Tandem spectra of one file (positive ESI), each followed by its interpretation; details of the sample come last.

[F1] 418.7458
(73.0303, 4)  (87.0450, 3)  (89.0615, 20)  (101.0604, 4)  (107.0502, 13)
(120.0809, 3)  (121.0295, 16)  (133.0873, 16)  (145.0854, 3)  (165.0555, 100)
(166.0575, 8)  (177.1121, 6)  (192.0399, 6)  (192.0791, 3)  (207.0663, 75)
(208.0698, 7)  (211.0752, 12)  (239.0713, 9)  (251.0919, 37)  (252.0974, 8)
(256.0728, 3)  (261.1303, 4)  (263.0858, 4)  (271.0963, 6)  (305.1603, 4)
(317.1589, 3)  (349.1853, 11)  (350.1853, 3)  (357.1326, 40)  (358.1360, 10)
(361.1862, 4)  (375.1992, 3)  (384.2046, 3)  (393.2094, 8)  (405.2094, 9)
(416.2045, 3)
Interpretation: Fragments with one fitting formula: 107.0502 C7H7O+. Observed at 217 s.

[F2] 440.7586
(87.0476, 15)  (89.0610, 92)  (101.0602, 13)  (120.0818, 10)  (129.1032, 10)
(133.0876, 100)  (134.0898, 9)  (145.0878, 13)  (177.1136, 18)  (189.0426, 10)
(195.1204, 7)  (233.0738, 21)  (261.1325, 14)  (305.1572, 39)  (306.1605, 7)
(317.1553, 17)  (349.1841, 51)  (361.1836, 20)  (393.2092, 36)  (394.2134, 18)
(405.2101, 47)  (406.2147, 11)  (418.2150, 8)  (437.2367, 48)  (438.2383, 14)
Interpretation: Fragments with one fitting formula: 129.1032 C6H13N2O+, 120.0818 C8H10N+, 101.0602 C5H9O2+, 89.0610 C4H9O2+. Observed at 221 s.

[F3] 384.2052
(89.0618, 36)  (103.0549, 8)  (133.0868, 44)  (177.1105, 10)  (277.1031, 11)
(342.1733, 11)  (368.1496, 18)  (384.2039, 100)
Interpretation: Fragments with one fitting formula: 103.0549 C8H7+. Observed at 221 s.

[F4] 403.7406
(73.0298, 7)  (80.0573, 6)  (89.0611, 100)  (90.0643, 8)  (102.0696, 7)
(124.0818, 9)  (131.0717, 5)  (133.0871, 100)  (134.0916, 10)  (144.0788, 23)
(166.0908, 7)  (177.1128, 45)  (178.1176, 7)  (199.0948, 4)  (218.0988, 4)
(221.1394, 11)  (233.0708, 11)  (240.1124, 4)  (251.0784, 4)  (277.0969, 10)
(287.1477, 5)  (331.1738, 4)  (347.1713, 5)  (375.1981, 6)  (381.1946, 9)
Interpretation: Fragments with one fitting formula: 131.0717 C6H11O3+. Observed at 223 s.

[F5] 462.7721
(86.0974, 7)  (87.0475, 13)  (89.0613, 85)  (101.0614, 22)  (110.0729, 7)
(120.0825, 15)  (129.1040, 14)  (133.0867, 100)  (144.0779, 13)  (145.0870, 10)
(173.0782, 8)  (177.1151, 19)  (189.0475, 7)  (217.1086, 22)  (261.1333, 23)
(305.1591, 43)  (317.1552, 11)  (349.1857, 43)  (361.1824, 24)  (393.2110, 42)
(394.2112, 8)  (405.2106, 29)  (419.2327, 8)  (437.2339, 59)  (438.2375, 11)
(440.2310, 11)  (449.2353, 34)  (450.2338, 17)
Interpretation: Fragments with one fitting formula: 145.0870 C7H13O3+, 144.0779 C5H10N3O2+, 86.0974 C5H12N+. Observed at 224 s.

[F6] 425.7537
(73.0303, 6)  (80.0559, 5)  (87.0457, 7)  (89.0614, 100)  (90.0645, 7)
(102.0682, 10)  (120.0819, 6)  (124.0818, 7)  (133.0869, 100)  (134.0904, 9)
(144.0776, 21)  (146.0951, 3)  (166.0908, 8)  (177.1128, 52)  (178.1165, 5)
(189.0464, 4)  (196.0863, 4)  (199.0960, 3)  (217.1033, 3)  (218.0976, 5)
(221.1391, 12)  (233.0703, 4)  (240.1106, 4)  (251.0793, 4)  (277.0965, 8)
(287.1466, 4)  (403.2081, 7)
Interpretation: Fragments with one fitting formula: 144.0776 C5H10N3O2+, 120.0819 C8H10N+. Observed at 227 s.

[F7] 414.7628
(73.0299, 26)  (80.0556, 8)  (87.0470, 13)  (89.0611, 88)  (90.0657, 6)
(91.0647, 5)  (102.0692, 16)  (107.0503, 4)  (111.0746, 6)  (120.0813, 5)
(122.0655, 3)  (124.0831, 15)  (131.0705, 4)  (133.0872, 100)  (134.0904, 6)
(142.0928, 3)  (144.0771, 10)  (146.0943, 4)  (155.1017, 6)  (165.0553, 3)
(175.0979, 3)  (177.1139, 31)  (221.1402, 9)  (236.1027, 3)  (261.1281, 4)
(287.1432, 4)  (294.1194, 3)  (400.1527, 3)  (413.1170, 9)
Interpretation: Fragments with one fitting formula: 144.0771 C5H10N3O2+. Observed at 227 s.

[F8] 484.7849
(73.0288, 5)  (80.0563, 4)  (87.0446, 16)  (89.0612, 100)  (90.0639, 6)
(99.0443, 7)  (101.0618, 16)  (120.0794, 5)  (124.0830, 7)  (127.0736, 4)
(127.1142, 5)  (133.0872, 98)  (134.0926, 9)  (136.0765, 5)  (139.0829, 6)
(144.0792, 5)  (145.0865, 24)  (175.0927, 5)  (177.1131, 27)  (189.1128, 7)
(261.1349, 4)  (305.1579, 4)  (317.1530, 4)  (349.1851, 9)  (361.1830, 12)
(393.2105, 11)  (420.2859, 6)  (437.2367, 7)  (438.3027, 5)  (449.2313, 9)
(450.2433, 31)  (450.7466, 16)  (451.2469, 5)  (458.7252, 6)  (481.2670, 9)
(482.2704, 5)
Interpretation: Fragments with one fitting formula: 136.0765 C8H10NO+, 87.0446 C4H7O2+, 73.0288 C3H5O2+. Observed at 228 s.

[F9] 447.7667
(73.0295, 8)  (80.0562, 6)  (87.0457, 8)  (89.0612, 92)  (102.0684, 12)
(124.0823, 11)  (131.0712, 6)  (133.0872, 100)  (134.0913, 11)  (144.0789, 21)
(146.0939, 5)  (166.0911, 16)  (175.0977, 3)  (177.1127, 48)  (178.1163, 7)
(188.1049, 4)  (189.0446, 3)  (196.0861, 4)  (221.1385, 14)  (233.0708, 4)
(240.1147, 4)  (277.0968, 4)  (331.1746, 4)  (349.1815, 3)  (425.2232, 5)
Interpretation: Fragments with one fitting formula: 131.0712 C6H11O3+, 73.0295 C3H5O2+. Observed at 230 s.

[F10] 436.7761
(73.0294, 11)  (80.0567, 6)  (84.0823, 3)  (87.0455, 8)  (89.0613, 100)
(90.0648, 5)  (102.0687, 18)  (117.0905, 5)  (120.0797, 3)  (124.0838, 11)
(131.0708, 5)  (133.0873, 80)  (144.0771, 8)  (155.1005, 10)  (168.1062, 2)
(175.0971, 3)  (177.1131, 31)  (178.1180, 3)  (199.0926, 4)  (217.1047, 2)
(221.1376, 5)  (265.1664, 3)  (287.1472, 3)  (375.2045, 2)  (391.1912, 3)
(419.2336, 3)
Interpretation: Fragments with one fitting formula: 144.0771 C5H10N3O2+, 73.0294 C3H5O2+. Observed at 230 s.

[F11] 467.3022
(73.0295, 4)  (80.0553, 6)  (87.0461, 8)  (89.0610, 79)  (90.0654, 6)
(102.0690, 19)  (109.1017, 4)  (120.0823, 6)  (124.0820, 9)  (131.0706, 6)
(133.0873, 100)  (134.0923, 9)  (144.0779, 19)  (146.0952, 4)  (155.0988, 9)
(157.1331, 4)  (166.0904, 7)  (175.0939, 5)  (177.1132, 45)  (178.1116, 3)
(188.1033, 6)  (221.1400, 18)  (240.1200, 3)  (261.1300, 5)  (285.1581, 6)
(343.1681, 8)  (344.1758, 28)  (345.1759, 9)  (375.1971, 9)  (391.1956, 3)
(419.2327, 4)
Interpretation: Fragments with one fitting formula: 144.0779 C5H10N3O2+. Observed at 234 s.

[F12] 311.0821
(65.0397, 2)  (92.0502, 18)(C6H6N+ from *c1ccc(N)cc1)  (93.0549, 3)  (99.0576, 2)  (108.0458, 38)(C6H6NO+)
(109.0507, 3)  (139.0397, 4)  (141.0556, 4)(C7H9O3+)  (154.0638, 7)  (155.0696, 4)
(156.0128, 39)(C6H6NO2S+ from *S(=O)(=O)c1ccc(N)cc1)  (156.0778, 100)(C6H10N3O2+ from *Nc1cc(OC)nc(OC)n1)  (157.0154, 2)  (157.0495, 3)  (157.0811, 6)
(173.0580, 8)  (218.0237, 12)(C6H8N3O4S+ from *S(=O)(=O)Nc1cc(OC)nc(OC)n1)  (230.0802, 8)  (245.1034, 10)  (311.0811, 21)(precursor)
Interpretation: Likely Sulfadimethoxine, COc1cc(NS(=O)(=O)c2ccc(N)cc2)nc(OC)n1 (C12H14N4O4S, [M+H]+). Confidence 0.79. Observed at 234 s.
Structure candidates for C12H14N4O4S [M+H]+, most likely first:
- Sulfadimethoxine, COc1cc(NS(=O)(=O)c2ccc(N)cc2)nc(OC)n1 (0.79)
- sulphamoprine, COc1cc(OC)nc(NS(=O)(=O)c2ccc(N)cc2)n1 (0.09)
- Sulfadoxine, COc1ncnc(NS(=O)(=O)c2ccc(N)cc2)c1OC (0.05)
- something else (0.07)

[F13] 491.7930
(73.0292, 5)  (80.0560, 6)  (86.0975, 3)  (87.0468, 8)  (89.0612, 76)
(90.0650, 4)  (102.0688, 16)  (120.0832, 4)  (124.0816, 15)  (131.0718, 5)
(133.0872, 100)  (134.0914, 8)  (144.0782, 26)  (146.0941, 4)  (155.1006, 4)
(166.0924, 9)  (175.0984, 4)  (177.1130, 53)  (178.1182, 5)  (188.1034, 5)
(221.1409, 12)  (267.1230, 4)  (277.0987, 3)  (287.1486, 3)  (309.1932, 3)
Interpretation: Fragments with one fitting formula: 73.0292 C3H5O2+. Observed at 236 s.

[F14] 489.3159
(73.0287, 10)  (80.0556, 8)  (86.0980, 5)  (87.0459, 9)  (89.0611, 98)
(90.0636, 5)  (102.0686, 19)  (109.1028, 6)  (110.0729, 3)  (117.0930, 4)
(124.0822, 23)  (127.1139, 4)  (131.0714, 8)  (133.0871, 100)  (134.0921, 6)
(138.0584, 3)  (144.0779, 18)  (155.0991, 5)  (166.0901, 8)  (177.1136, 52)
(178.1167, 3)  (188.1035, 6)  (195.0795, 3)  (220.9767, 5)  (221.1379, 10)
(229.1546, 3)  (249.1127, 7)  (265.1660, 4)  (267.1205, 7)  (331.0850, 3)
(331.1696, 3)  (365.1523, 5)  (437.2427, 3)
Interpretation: Fragments with one fitting formula: 144.0779 C5H10N3O2+, 131.0714 C6H11O3+, 73.0287 C3H5O2+. Observed at 237 s.

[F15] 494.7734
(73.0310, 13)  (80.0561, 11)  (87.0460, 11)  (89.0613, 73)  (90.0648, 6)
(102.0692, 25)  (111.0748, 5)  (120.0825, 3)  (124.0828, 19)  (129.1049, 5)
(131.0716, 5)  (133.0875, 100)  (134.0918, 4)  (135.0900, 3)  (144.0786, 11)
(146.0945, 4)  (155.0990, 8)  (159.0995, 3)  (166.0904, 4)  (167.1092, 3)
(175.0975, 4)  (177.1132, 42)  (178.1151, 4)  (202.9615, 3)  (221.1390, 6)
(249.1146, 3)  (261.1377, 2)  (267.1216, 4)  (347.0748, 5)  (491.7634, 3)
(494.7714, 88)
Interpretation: Fragments with one fitting formula: 131.0716 C6H11O3+. Observed at 237 s.

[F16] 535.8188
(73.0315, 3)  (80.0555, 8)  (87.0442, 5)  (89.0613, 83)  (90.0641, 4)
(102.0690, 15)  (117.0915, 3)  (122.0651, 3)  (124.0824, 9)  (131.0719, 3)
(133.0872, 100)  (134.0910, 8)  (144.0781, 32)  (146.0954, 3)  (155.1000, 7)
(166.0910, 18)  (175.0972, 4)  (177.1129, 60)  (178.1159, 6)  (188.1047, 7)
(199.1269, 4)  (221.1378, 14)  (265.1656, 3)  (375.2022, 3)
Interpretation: Fragments with one fitting formula: 87.0442 C4H7O2+. Observed at 241 s.

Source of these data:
Sample origin: Homo sapiens
MS platform: maXis
Preparation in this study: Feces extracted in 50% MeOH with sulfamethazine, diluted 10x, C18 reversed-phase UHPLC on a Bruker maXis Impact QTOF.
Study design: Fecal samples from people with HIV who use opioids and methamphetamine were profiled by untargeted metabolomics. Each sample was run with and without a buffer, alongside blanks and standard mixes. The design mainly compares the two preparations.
This injection: extract: 50% methanol; clinical group: HIV infection with opioid and methamphetamine addiction; treatment: with buffer; method: C18 RP-UHPLC, Bruker maXis Impact; material: feces
Data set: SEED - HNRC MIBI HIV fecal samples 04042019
